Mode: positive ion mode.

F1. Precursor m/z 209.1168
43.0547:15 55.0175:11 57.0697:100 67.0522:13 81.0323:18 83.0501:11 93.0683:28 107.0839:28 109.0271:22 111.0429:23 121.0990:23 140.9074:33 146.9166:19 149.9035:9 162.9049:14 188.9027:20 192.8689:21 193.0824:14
Ion C12H17O3+, likely [M+H]+ of C12H16O3; structure open.

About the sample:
Organism: Homo sapiens
Instrument: 6545 Q-TOF LC/MS
Study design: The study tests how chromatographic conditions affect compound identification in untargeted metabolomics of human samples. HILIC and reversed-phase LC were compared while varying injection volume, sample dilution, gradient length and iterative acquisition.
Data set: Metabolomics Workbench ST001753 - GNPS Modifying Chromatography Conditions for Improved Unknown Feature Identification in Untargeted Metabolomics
